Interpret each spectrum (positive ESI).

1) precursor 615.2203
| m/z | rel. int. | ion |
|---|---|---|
| 129.102 | 6 | C6H13N2O+ |
| 136.074 | 16 |  |
| 241.130 | 12 |  |
| 242.133 | 4 |  |
| 464.279 | 5 |  |
| 537.193 | 6 | C31H29N4O3S+ (loss of C2H6O3) |
| 555.200 | 8 | C31H31N4O4S+ (loss of C2H4O2) |
| 556.208 | 4 |  |
| 597.218 | 8 | C33H33N4O5S+ (loss of H2O) |
| 615.221 | 100 | C33H35N4O6S+ precursor |
Tentative composition C33H35N4O6S+. This scan alone may not settle the call. (p = 0.69). It comes off at 5.5 min.

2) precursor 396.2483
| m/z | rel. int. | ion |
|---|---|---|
| 83.083 | 3 |  |
| 84.080 | 4 |  |
| 98.984 | 4 | H4O4P+ |
| 155.008 | 7 |  |
| 224.236 | 100 | C15H30N+ (loss of C3H9O6P) |
| 225.239 | 15 |  |
| 242.246 | 23 | C15H32NO+ (loss of C3H7O5P) |
| 243.248 | 4 |  |
| 378.233 | 5 |  |
| 396.249 | 7 | C18H39NO6P+ precursor |
Ion C18H39NO6P+, likely [M+H]+ of C18H38NO6P; structure open. (p = 0.81). It comes off at 6.2 min.

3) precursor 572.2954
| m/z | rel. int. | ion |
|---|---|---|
| 88.038 | 16 | C3H6NO2+ |
| 98.983 | 20 | H4O4P+ |
| 131.084 | 12 | C10H11+ |
| 155.011 | 10 | C3H8O5P+ |
| 173.019 | 32 | C3H10O6P+ |
| 184.072 | 67 | C5H15NO4P+ |
| 313.250 | 10 | C22H33O+ |
| 387.288 | 100 | C25H39O3+ (loss of C3H8NO6P) |
| 388.292 | 33 |  |
| 400.286 | 13 | C25H38NO3+ (loss of C3H9O6P) |
A weak lead: LPS 22:5, C28H46NO9P, [M+H]+. (p = 0.53). It comes off at 6.9 min.

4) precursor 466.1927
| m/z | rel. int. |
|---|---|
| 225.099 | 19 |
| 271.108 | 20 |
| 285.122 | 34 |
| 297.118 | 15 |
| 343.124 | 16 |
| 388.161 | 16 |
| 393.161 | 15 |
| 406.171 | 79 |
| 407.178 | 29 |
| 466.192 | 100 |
Losses from the precursor: C2H4O2 to 406.171. Candidate ion formulas, none certain: C19H32NO12+ (94% of fragment height). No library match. It comes off at 5.2 min.

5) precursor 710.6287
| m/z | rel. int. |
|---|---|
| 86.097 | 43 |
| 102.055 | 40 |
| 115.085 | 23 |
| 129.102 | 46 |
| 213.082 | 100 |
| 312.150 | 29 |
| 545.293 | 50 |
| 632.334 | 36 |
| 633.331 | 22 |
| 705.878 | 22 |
Low-mass fragments fit 115.085 C5H11N2O+, 102.055 C4H8NO2+, 86.097 C5H12N+. Commonly read as 86.097 (leucine or isoleucine immonium), though other structures fit. No formula scored well. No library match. It comes off at 5.3 min.

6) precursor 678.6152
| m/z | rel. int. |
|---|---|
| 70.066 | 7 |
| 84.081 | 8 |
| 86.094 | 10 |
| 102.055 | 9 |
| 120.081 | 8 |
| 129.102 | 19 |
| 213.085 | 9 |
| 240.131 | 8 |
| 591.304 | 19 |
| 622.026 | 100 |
Low-mass fragments fit 120.081 C8H10N+, 102.055 C4H8NO2+, 84.081 C5H10N+, 70.066 C4H8N+. No formula scored well. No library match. It comes off at 5.3 min.

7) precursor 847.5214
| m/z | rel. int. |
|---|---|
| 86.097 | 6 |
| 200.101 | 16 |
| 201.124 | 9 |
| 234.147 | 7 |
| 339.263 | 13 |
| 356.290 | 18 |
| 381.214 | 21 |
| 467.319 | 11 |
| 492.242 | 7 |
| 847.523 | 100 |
Low-mass fragments fit 86.097 C5H12N+. Commonly read as 86.097 (leucine or isoleucine immonium), though other structures fit. No formula scored well. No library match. It comes off at 6.2 min.

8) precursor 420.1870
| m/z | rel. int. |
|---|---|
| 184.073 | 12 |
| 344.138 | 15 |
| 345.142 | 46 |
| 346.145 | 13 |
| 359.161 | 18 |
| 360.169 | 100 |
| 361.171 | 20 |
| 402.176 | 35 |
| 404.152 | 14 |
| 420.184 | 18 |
Losses from the precursor: H2O to 402.176. No formula scored well. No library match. It comes off at 5.7 min.

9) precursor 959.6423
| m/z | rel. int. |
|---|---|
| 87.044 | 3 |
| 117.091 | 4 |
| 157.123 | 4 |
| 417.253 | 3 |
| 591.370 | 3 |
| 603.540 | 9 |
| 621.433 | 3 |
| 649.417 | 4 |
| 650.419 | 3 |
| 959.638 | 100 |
Low-mass fragments fit 87.044 C4H7O2+. No formula scored well. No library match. It comes off at 11.5 min.

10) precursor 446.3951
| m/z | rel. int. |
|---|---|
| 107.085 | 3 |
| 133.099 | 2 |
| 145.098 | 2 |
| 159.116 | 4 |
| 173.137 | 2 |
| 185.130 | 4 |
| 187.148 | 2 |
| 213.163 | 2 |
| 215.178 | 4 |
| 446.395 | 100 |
Tentative composition C29H52NO2+. This scan alone may not settle the call. It comes off at 5.6 min.

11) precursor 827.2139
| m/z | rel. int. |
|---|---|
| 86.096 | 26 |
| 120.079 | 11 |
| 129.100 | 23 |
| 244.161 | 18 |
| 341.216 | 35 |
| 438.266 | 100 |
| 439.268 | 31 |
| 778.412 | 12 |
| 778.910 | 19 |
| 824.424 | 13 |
Low-mass fragments fit 86.096 C5H12N+. Commonly read as 86.096 (leucine or isoleucine immonium), though other structures fit. No formula scored well. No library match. It comes off at 5.3 min.

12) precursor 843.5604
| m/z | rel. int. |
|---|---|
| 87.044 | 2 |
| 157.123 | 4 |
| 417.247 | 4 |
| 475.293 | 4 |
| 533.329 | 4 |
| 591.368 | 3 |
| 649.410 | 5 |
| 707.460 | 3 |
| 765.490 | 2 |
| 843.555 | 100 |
Low-mass fragments fit 157.123 C9H17O2+, 87.044 C4H7O2+. No formula scored well. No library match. It comes off at 10.8 min.

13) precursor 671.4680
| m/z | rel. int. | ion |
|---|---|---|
| 129.101 | 100 | C6H13N2O+ |
| 186.122 | 82 |  |
| 187.122 | 10 | C12H15N2+ |
| 453.341 | 16 |  |
| 548.412 | 8 |  |
| 566.419 | 34 | C31H56N3O6+ (loss of C2H7N3O2) |
| 567.418 | 10 | C29H55N6O5+ (loss of C4H8O3) |
| 623.024 | 20 |  |
| 624.038 | 9 |  |
| 671.466 | 63 | C33H63N6O8+ precursor |
Ion C33H63N6O8+, likely [M+H]+ of C33H62N6O8; structure open. (p = 0.80). It comes off at 6.2 min.

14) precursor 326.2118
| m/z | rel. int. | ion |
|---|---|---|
| 81.069 | 100 | C6H9+ |
| 93.069 | 26 | C7H9+ |
| 95.085 | 52 | C7H11+ |
| 107.085 | 25 | C8H11+ |
| 109.100 | 32 | C8H13+ |
| 121.100 | 50 | C9H13+ |
| 122.025 | 24 | C6H4NO2+ |
| 135.115 | 24 | C10H15+ (loss of C8H17NO2S) |
| 137.131 | 36 | C10H17+ (loss of C8H15NO2S) |
| 149.131 | 47 | C11H17+ (loss of C7H15NO2S) |
[M+H]+ of C18H31NO2S; best candidate, uncertain: S-farnesylcysteine, CC(C)=CCCC(C)=CCCC(C)=CCSCC(N)C(=O)O. (p = 0.69). It comes off at 6.0 min.
Structure candidates for C18H31NO2S [M+H]+, most likely first: S-farnesylcysteine, CC(C)=CCCC(C)=CCCC(C)=CCSCC(N)C(=O)O (0.69); CC(C)=CCCC(C)=CCCC(C)=CCNC(CS)C(=O)O (0.08); other (0.23)

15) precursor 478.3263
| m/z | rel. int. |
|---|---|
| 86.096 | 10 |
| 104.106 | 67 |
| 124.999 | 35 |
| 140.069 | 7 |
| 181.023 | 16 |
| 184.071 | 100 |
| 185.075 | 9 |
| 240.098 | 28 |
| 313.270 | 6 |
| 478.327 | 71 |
Low-mass fragments fit 104.106 C5H14NO+, 86.096 C5H12N+. Commonly read as 104.106 (choline), though other structures fit. No formula scored well. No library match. It comes off at 6.9 min.

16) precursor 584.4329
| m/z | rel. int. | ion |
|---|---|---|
| 129.101 | 100 | C6H13N2O+ |
| 186.122 | 68 | C8H16N3O2+ |
| 299.137 | 17 |  |
| 509.214 | 16 |  |
| 523.228 | 24 |  |
| 553.203 | 15 |  |
| 565.241 | 45 |  |
| 568.228 | 50 |  |
| 569.231 | 15 |  |
| 584.435 | 63 | C30H58N5O6+ precursor |
Ion C30H58N5O6+, likely [M+H]+ of C30H57N5O6; structure open. This scan alone may not settle the call. (p = 0.77). It comes off at 6.4 min.

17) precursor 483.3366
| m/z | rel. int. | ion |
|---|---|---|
| 158.081 | 11 | C7H12NO3+ from *C(C)CCC(=O)NCC(=O)O |
| 209.130 | 9 | C16H17+ |
| 213.162 | 9 | C16H21+ |
| 227.142 | 16 | C16H19O+ |
| 319.239 | 22 |  |
| 337.248 | 51 | C19H33N2O3+ (loss of C7H14O3) |
| 338.253 | 20 |  |
| 412.280 | 100 |  |
| 413.284 | 32 |  |
| 430.291 | 18 | C26H40NO4+ (loss of 2 H2O + NH3) |
[M+NH4]+ of C26H43NO6, probably glycocholic acid, CC(CCC(=O)NCC(=O)O)C1CCC2C3C(O)CC4CC(O)CCC4(C)C3CC(O)C12C. (p = 0.70). It comes off at 5.3 min.
Structure candidates for C26H43NO6 [M+NH4]+, most likely first: glycocholic acid, CC(CCC(=O)NCC(=O)O)C1CCC2C3C(O)CC4CC(O)CCC4(C)C3CC(O)C12C (0.70); glycohyocholic acid, CC(CCC(=O)NCC(=O)O)C1CCC2C3C(O)C(O)C4CC(O)CCC4(C)C3CCC12C (0.06); CC(CCC(=O)NCC(=O)O)C1CCC2C3(O)CCC4CC(O)CCC4(C)C3CC(O)C12C (0.03); other (0.21)

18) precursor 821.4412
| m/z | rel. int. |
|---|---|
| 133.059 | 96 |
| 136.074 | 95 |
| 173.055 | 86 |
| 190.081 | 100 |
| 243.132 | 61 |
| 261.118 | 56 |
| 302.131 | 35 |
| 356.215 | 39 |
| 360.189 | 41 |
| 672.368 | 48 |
No formula scored well. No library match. It comes off at 6.8 min.

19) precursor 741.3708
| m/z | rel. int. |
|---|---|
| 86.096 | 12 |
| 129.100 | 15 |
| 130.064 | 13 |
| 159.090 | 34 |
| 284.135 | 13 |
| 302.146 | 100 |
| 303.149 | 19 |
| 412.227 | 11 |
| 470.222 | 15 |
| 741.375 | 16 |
Low-mass fragments fit 86.096 C5H12N+. No formula scored well. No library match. It comes off at 5.5 min.

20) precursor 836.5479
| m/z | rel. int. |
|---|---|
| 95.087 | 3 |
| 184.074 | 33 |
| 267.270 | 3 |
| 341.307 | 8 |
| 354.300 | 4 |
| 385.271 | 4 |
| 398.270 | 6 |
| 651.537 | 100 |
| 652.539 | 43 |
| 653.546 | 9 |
The ion is C46H79NO10P+. It comes off at 9.2 min.

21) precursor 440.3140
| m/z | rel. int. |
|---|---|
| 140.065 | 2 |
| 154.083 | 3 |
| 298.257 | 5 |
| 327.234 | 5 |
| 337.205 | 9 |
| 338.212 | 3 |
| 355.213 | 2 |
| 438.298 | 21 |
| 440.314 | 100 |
The ion is C26H43NNaO3+. This ion alone may not settle the call. It comes off at 8.6 min.

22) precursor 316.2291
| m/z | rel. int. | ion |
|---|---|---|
| 86.990 | 7 | C3H3OS+ |
| 97.103 | 8 |  |
| 101.041 | 7 | C5H9S+ |
| 116.052 | 11 | C5H10NS+ |
| 212.237 | 100 | C14H30N+ (loss of C3H4O2S) |
| 213.240 | 10 |  |
| 270.224 | 51 | C16H32NS+ (loss of CH2O2) |
| 271.229 | 7 |  |
| 299.202 | 13 | C17H31O2S+ (loss of NH3) |
| 316.229 | 57 | C17H34NO2S+ precursor |
[M+H]+ of C17H33NO2S; a weak lead is 2-tridecyl-1,3-thiazolidine-4-carboxylic acid, CCCCCCCCCCCCCC1NC(C(=O)O)CS1 or something close to it. (p = 0.53). It comes off at 7.1 min.
Structure candidates for C17H33NO2S [M+H]+, most likely first: 2-tridecyl-1,3-thiazolidine-4-carboxylic acid, CCCCCCCCCCCCCC1NC(C(=O)O)CS1 (0.53); other (0.47)

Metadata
Source given for the study: food metagenome
Instrument: maXis
This injection: extract: ethanol-water (19:1); material: Spleen_beef; setting: solid material, frozen; method: C18 reverse phase UHPLC, ESI positive, Bruker maXis impact HD
Study: GFOP - Food - Beverage - Data set 1
